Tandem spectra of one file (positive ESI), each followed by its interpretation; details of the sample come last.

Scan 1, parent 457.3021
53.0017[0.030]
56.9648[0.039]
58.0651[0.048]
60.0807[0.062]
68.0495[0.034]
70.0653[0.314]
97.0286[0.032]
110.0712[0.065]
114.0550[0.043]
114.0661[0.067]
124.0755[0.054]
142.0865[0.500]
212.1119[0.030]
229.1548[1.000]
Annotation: The ion at 229.1548 would be the monomer if this is a proton-bound dimer. Low-mass fragments fit 142.0865 C7H12NO2+, 124.0755 C7H10NO+, 114.0661 C4H8N3O+, 110.0712 C5H8N3+, 70.0653 C4H8N+, 60.0807 C3H10N+. Possible markers: 70.0653 (proline immonium). Formula candidates: C22H41N4O6+ (81% of fragment height). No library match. Collision energy 60.

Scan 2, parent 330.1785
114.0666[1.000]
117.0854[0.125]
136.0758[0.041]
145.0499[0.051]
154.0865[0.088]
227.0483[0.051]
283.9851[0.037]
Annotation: Low-mass fragments fit 154.0865 C8H12NO2+, 114.0666 C4H8N3O+. Formula: undetermined. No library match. Collision energy 25.

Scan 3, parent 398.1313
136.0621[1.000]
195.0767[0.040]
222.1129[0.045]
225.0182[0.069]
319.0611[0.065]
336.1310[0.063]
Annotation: Formula candidates: C15H20N5O8+ (77% of fragment height). The first would be C15H19N5O8 as [M+H]+. If C15H20N5O8+: main product ions: 336.1310 C14H18N5O5+, 222.1129 C12H16NO3+, 195.0767 C9H11N2O3+, 136.0621 C5H6N5+. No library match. Collision energy 25.

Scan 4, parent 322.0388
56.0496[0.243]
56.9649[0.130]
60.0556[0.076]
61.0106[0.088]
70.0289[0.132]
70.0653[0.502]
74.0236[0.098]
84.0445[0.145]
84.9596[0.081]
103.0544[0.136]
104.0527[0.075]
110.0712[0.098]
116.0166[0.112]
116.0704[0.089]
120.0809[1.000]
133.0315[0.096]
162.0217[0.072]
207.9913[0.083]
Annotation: Low-mass fragments fit 120.0809 C8H10N+, 116.0704 C5H10NO2+, 110.0712 C5H8N3+, 103.0544 C8H7+, 84.0445 C4H6NO+, 74.0236 C2H4NO2+, 70.0653 C4H8N+, 70.0289 C3H4NO+, 56.0496 C3H6N+. Possible markers: 120.0809 (phenylalanine immonium), 70.0653 (proline immonium). Formula candidates: C14H12NO6S+ (76% of fragment height). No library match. Collision energy 60.

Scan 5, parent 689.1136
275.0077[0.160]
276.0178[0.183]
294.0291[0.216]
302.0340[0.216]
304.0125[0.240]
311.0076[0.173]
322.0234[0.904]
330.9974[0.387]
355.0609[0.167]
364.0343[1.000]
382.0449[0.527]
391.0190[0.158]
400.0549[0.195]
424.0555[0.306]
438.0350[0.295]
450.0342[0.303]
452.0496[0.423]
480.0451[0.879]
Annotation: Formula candidates: C26H29N2O18S+ (100% of fragment height). If C26H29N2O18S+: peaks explained: 480.0451 C16H18NO14S+, 452.0496 C15H18NO13S+, 450.0342 C15H16NO13S+, 438.0350 C14H16NO13S+, 424.0555 C14H18NO12S+, 400.0549 C12H18NO12S+, 391.0190 C10H15O14S+, 382.0449 C12H16NO11S+, 364.0343 C12H14NO10S+, 330.9974 C8H11O12S+, 322.0234 C10H12NO9S+, 311.0076 C9H11O10S+, 304.0125 C10H10NO8S+, 302.0340 C11H12NO7S+, 294.0291 C9H12NO8S+, 276.0178 C9H10NO7S+, 275.0077 C6H11O10S+. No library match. Collision energy 20.

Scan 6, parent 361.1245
141.0187[0.087] [C6H5O4+]
149.0713[0.039]
167.0817[0.091] [C8H11N2O2+]
185.0925[1.000] [C8H13N2O3+]
228.0165[0.094]
233.1404[0.034]
361.1253[0.038] [C14H21N2O9+ precursor]
Annotation: Best ion formula, uncertain: C14H21N2O9+. (p = 0.59). Collision energy 25.

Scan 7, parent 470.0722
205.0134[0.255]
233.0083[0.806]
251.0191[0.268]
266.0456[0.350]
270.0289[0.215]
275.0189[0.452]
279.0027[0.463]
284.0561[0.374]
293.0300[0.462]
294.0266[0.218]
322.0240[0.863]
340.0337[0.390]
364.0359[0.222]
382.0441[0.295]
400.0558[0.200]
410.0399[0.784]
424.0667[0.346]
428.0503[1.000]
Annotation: Mass differences fit CH2O2 to 424.0667. Formula candidates: C14H22N3O11P2+ (100% of fragment height). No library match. Collision energy 20.

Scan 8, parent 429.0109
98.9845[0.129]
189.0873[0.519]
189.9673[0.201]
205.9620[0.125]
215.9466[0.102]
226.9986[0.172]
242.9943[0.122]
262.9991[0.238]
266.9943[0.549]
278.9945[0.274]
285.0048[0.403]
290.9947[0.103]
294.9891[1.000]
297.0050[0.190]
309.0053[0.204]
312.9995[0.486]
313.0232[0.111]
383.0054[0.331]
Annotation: Mass differences fit CH2O2 to 383.0054. Formula candidates: C13H15Cl2N2O10+ (100% of fragment height). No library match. Collision energy 25.

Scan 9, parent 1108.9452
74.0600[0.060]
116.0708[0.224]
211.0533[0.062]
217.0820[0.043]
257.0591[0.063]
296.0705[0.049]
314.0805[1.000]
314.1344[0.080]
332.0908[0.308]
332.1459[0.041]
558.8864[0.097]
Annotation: Low-mass fragments fit 116.0708 C5H10NO2+, 74.0600 C3H8NO+. Formula: undetermined. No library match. Collision energy 20.

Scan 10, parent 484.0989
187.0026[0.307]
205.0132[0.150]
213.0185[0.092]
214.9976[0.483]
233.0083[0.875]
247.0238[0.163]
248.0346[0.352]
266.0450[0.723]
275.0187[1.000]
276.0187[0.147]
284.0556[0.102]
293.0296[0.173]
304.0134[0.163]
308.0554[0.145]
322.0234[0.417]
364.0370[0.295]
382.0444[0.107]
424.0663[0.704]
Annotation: Likely metal adduct ion. (p = 0.53). Collision energy 20.

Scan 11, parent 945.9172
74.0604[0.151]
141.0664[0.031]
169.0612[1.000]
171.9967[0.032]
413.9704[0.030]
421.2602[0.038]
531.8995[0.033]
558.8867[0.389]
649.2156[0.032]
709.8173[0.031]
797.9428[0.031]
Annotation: Low-mass fragments fit 169.0612 C7H9N2O3+, 74.0604 C3H8NO+. Formula: undetermined. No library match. Collision energy 20.

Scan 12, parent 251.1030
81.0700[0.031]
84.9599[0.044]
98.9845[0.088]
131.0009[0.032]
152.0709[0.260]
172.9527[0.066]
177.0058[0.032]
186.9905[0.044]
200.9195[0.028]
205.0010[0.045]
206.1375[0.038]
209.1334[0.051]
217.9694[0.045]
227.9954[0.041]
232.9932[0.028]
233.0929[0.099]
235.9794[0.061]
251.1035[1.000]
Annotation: C12H15N2O4+; most likely C12H14N2O4 as [M+H]+. No structure assigned. Collision energy 25.

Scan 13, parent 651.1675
122.0602[0.052] [C7H8NO+]
150.0551[1.000] [C8H8NO2+]
Annotation: Best ion formula, uncertain: C28H31N2O16+. This scan alone may not settle the call. (p = 0.73). Collision energy 60.

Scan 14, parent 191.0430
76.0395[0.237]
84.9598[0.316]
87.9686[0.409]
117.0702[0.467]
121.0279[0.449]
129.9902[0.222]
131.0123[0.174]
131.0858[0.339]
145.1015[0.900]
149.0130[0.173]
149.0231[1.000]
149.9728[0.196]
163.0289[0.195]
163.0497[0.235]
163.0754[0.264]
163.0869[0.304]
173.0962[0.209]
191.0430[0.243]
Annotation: Low-mass fragments fit 149.0231 C8H5O3+, 76.0395 C2H6NO2+. Possible markers: 149.0231 (phthalate). Formula: undetermined. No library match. Collision energy 25.

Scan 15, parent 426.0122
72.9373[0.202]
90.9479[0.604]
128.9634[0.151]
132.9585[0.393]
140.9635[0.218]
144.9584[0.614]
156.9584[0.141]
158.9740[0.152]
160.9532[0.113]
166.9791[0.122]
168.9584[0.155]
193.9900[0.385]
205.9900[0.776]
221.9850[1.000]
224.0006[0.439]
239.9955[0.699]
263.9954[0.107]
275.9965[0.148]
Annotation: Likely inorganic or metal-containing ion. (p = 0.65). Collision energy 60.

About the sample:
Study organism: Homo sapiens
Study: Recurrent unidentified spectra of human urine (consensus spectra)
